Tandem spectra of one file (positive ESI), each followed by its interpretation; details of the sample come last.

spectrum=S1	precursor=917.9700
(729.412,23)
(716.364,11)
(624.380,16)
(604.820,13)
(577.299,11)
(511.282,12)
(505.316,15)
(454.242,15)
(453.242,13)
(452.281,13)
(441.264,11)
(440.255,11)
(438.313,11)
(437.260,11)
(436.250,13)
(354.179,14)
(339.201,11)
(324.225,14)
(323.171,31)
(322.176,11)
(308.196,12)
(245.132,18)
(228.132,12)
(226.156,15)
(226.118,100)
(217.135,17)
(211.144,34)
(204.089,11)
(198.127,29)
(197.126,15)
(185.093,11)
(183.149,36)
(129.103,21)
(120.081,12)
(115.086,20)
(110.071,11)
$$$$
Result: Small ions: 120.081 C8H10N+, 115.086 C5H11N2O+. No confident formula. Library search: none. Elutes at 5.0 min.

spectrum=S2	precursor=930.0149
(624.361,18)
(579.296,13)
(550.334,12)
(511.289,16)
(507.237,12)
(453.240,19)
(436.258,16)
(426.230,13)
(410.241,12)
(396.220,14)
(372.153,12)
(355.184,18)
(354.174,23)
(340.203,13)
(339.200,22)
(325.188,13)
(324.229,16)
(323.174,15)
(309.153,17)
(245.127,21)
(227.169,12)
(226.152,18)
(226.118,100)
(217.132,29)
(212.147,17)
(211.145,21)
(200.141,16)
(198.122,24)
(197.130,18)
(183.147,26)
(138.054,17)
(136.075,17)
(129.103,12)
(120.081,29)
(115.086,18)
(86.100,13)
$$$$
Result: Small ions: 120.081 C8H10N+, 115.086 C5H11N2O+. No confident formula. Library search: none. Elutes at 5.0 min.

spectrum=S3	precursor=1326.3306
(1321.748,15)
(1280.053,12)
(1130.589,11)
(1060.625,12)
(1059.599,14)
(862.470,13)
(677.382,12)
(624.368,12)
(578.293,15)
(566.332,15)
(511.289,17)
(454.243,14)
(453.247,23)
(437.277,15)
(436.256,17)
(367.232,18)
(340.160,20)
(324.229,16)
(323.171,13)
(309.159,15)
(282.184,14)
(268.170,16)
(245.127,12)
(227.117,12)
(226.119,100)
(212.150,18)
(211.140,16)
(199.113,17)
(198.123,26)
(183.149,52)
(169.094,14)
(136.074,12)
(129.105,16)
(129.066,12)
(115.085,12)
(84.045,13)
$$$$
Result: Small ions: 129.066 C5H9N2O2+, 84.045 C4H6NO+. No confident formula. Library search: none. Elutes at 5.0 min.

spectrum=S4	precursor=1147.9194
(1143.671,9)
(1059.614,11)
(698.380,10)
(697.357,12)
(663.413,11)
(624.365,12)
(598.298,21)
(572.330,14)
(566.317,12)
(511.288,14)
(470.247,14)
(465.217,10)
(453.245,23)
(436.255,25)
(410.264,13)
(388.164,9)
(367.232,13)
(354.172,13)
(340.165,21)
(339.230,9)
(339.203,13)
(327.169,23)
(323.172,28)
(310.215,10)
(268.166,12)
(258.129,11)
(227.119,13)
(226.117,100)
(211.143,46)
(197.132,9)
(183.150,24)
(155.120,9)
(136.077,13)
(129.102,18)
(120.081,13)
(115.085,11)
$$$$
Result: Small ions: 136.077 C8H10NO+, 120.081 C8H10N+. No confident formula. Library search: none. Elutes at 5.1 min.

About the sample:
Sample origin: Homo sapiens
Instrument: maXis
Extract: methanol-water (4:1)
Method: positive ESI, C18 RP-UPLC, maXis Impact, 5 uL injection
Clinical group: healthy
Material: breast milk
Keywords: breast milk, GNPS, SEED CMI
